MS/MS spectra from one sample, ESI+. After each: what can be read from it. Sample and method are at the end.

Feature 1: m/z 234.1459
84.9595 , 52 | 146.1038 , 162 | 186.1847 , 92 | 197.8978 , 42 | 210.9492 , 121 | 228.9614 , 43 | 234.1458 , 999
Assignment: Ion formula C12H21NNaO2+; adduct and structure open. Another ion of the same compound would help confirm this. Elutes at 7.3 min.

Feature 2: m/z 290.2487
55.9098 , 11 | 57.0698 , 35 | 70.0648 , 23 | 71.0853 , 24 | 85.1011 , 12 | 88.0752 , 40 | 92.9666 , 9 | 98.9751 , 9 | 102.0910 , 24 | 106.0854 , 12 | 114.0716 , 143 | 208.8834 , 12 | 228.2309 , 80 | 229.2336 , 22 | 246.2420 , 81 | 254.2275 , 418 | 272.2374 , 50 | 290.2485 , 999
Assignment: Losses from the precursor: H2O to 272.2374, 2 H2O to 254.2275. No confident formula. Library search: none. Elutes at 7.4 min.

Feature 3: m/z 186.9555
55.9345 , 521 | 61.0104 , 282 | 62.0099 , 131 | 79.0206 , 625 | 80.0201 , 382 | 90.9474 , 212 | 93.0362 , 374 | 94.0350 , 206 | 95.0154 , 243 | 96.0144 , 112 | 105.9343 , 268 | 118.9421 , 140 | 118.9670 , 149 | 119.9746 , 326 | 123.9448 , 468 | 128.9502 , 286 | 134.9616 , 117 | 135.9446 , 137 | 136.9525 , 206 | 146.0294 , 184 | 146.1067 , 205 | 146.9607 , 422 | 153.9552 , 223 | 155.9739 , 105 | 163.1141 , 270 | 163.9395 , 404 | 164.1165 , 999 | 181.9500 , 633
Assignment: Reads as inorganic or metal-containing ion. (p = 0.80). Elutes at 7.4 min.

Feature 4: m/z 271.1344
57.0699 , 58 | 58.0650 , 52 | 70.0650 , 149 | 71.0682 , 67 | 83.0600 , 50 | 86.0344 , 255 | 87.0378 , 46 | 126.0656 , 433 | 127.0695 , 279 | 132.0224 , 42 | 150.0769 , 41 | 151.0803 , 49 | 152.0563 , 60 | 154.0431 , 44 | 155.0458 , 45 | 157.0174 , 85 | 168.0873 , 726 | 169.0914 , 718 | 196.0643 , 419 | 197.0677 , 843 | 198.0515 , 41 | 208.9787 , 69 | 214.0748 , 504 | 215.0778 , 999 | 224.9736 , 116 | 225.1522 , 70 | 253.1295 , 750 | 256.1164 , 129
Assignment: No confident formula. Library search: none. Elutes at 7.5 min.

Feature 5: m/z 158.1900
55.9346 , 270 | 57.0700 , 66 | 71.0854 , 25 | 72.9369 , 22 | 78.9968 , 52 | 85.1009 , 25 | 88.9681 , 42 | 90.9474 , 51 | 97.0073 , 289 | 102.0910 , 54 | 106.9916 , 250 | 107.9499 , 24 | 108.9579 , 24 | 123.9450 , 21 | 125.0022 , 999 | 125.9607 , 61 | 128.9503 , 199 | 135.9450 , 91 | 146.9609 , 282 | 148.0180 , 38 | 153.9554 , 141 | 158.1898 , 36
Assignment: No confident formula. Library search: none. Elutes at 7.5 min.

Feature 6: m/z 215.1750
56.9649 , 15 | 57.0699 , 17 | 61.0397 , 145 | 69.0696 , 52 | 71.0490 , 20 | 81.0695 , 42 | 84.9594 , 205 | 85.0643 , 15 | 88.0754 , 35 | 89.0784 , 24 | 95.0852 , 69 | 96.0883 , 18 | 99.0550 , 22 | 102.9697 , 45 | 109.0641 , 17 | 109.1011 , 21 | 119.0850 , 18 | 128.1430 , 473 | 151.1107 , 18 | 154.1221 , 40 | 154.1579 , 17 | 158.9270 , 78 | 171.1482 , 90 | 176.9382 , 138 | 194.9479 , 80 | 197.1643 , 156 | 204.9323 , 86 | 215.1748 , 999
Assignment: Likely formula C11H22N2O2 ([M+H]+, ion C11H23N2O2+). (p = 0.85). Elutes at 7.6 min.
Assigned peaks: 69.0696 C5H9+ | 71.0490 C4H7O+ | 81.0695 C6H9+ | 88.0754 C4H10NO+ | 95.0852 C7H11+ | 99.0550 C4H7N2O+ | 109.1011 C8H13+ | 128.1430 C8H18N+ (loss of C3H5NO2) | 154.1221 C9H16NO+ (loss of C2H7NO) | 171.1482 C9H19N2O+ (loss of C2H4O) | 197.1643 C11H21N2O+ (loss of H2O) | 215.1748 C11H23N2O2+ precursor

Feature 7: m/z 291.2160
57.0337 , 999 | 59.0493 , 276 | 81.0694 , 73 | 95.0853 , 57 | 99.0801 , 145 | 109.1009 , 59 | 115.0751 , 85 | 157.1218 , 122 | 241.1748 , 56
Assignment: [M+H]+ of C15H30O5; a weak lead is C=CCOCC(C)OCC(C)OCC(C)OCC(C)O or something close to it. (p = 0.51). Elutes at 7.7 min.
Assigned peaks: 57.0337 C3H5O+ | 59.0493 C3H7O+ | 81.0694 C6H9+ | 95.0853 C7H11+ | 99.0801 C6H11O+ | 109.1009 C8H13+ | 115.0751 C6H11O2+ | 157.1218 C9H17O2+
Possible structures for C15H30O5 [M+H]+ (probability): 40% C=CCOCC(C)OCC(C)OCC(C)OCC(C)O | 18% 2-[2-[2-(2-prop-2-enoxypropoxy)propoxy]propoxy]propan-1-ol, C=CCOC(C)COC(C)COC(C)COC(C)CO | 42% other

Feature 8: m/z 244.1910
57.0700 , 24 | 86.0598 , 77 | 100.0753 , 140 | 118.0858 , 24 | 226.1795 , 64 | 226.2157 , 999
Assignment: Likely formula C13H25NO3 ([M+H]+, ion C13H26NO3+). Some main peaks are unassigned, so the spectrum may be mixed. Elutes at 7.7 min.

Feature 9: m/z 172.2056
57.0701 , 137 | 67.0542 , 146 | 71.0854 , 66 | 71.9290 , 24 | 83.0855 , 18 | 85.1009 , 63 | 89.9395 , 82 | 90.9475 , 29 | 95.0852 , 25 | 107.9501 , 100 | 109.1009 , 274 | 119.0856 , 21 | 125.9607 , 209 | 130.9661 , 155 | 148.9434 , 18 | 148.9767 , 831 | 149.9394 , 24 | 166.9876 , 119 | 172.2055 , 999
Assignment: Tentative composition C11H26N+. Some main peaks are unassigned, so the spectrum may be mixed. Elutes at 7.7 min.

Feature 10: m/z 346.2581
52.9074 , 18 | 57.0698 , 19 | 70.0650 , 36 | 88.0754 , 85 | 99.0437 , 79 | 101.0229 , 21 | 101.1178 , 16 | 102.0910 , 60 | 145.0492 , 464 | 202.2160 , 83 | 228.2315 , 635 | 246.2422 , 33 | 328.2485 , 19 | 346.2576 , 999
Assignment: Likely formula C18H35NO5 ([M+H]+, ion C18H36NO5+). (p = 0.83). Elutes at 7.8 min.
Assigned peaks: 70.0650 C4H8N+ | 88.0754 C4H10NO+ | 99.0437 C5H7O2+ | 102.0910 C5H12NO+ | 145.0492 C6H9O4+ | 202.2160 C12H28NO+ | 228.2315 C14H30NO+ | 246.2422 C14H32NO2+ | 346.2576 C18H36NO5+ precursor
Possible structures for C18H35NO5 [M+H]+ (probability): 17% CCCCCCCCCCN(CCO)CCOC(=O)CCC(=O)O (in silico) | 83% other

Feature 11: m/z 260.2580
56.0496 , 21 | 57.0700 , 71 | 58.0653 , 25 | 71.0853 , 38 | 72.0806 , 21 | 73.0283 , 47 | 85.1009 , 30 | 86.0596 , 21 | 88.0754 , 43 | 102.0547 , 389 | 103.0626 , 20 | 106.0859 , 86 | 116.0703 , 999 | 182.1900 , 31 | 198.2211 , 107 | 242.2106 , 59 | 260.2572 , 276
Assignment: Tentative composition C15H34NO2+. Elutes at 7.8 min.

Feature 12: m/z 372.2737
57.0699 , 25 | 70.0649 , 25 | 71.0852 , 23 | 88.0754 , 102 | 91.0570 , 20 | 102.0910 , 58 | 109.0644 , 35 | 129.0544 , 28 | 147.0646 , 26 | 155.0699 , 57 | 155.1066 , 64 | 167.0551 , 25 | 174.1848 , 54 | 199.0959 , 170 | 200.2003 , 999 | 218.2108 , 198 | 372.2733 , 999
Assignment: Tentative composition C20H38NO5+. (p = 0.66). Elutes at 7.8 min.
Assigned peaks: 88.0754 C4H10NO+ | 102.0910 C5H12NO+ | 155.0699 C8H11O3+ | 155.1066 C9H15O2+ | 174.1848 C10H24NO+ | 199.0959 C10H15O4+ | 200.2003 C12H26NO+ | 218.2108 C12H28NO2+ | 372.2733 C20H38NO5+ precursor

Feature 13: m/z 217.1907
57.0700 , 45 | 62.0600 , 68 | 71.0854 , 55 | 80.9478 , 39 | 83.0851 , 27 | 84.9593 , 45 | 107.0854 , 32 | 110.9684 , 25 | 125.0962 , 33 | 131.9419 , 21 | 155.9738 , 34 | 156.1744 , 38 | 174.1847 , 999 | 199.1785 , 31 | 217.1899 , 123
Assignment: Tentatively 1-(2-hydroxyethyl)-1-octylurea, CCCCCCCCN(CCO)C(N)=O (C11H24N2O2, [M+H]+). (p = 0.56). Elutes at 7.9 min.
Assigned peaks: 57.0700 C4H9+ | 62.0600 C2H8NO+ | 71.0854 C5H11+ | 174.1847 C10H24NO+ (loss of HNCO) | 217.1899 C11H25N2O2+ precursor
Possible structures for C11H24N2O2 [M+H]+ (probability): 56% 1-(2-hydroxyethyl)-1-octylurea, CCCCCCCCN(CCO)C(N)=O | 44% other

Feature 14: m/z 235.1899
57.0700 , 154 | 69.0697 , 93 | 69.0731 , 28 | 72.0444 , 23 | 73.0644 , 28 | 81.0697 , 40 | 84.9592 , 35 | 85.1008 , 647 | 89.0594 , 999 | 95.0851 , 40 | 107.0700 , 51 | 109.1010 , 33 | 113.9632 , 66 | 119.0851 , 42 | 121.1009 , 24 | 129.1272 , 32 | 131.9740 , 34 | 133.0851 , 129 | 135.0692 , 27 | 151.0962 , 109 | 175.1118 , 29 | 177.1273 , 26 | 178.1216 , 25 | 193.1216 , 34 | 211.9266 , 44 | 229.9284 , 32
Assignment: Tentatively 2-[2-(2-hexoxyethoxy)ethoxy]ethanol, CCCCCCOCCOCCOCCO (C12H26O4, [M+H]+). Likely class: Organooxygen compounds. (p = 0.54). Elutes at 7.9 min.
Assigned peaks: 57.0700 C4H9+ | 69.0697 C5H9+ | 81.0697 C6H9+ | 85.1008 C6H13+ | 89.0594 C4H9O2+ | 95.0851 C7H11+ | 107.0700 C4H11O3+ | 119.0851 C9H11+ | 133.0851 C6H13O3+ | 151.0962 C6H15O4+ (loss of C6H12)
Possible structures for C12H26O4 [M+H]+ (probability): 54% 2-[2-(2-hexoxyethoxy)ethoxy]ethanol, CCCCCCOCCOCCOCCO | 11% 2-[2-[2-(4-methylpentoxy)ethoxy]ethoxy]ethanol, CC(C)CCCOCCOCCOCCO | 3% CCC(C)CCOCCOCCOCCO (in silico) | 32% other

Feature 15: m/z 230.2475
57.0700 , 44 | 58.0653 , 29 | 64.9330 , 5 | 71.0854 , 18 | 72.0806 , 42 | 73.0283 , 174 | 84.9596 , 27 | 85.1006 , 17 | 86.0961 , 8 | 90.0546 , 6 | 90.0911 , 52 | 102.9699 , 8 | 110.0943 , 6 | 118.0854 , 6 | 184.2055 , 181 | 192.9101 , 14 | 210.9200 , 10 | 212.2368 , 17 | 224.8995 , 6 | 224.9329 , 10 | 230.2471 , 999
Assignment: Likely formula C14H31NO ([M+H]+, ion C14H32NO+). Likely class: Organonitrogen compounds. (p = 0.87). Elutes at 7.9 min.
Assigned peaks: 57.0700 C4H9+ | 58.0653 C3H8N+ | 71.0854 C5H11+ | 72.0806 C4H10N+ | 85.1006 C6H13+ | 86.0961 C5H12N+ | 90.0911 C4H12NO+ | 184.2055 C12H26N+ (loss of C2H6O) | 212.2368 C14H30N+ (loss of H2O) | 230.2471 C14H32NO+ precursor

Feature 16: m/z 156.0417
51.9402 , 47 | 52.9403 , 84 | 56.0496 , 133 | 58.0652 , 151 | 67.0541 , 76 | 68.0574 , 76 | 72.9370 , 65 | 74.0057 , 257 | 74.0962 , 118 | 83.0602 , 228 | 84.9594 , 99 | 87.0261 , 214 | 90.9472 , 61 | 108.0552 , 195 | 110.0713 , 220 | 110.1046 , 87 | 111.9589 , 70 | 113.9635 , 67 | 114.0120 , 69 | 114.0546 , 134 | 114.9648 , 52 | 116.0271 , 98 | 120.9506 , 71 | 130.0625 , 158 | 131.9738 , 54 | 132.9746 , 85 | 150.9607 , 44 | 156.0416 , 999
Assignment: Tentative composition C3H11NO4P+. The call may need more than this one scan. Some main peaks are unassigned, so the spectrum may be mixed. Elutes at 8.0 min.

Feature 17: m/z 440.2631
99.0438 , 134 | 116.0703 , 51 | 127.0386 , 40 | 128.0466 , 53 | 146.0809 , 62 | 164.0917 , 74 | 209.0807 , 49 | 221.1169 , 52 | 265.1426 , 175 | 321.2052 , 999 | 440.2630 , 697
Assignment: Formula candidates: C23H38NO7+, score 0.81. If C23H38NO7+: fragments: 321.2052 C19H29O4+, 265.1426 C15H21O4+, 221.1169 C13H17O3+, 209.0807 C11H13O4+, 164.0917 C6H14NO4+, 127.0386 C6H7O3+, 99.0438 C5H7O2+. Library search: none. Elutes at 8.0 min.

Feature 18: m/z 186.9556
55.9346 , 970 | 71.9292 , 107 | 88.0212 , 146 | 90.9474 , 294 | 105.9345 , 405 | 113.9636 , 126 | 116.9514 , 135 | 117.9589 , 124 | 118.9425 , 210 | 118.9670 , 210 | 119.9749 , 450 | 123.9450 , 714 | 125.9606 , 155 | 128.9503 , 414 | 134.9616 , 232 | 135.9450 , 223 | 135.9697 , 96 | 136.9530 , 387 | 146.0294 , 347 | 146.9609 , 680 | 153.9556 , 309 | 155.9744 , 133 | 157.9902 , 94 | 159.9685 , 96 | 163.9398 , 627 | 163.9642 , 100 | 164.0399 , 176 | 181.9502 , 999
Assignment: Reads as inorganic or metal-containing ion. (p = 0.80). Elutes at 8.0 min.

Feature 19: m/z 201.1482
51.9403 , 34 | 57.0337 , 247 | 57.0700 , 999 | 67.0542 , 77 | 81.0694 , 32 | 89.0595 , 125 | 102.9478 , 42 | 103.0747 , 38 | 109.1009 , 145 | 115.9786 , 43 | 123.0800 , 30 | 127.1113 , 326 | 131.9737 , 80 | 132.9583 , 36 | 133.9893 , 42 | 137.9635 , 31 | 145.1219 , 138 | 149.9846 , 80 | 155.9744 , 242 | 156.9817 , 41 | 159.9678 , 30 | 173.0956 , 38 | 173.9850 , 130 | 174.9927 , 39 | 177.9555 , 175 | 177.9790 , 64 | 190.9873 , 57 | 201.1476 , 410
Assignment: Likely formula C11H20O3 ([M+H]+, ion C11H21O3+). This scan alone may not settle the call. (p = 0.89). Elutes at 8.0 min.
Assigned peaks: 57.0337 C3H5O+ | 57.0700 C4H9+ | 67.0542 C5H7+ | 109.1009 C8H13+ (loss of C3H8O3) | 127.1113 C8H15O+ (loss of C3H6O2) | 145.1219 C8H17O2+ (loss of C3H4O) | 201.1476 C11H21O3+ precursor

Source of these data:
Method: laboratory 16
Run type: blank
Dataset: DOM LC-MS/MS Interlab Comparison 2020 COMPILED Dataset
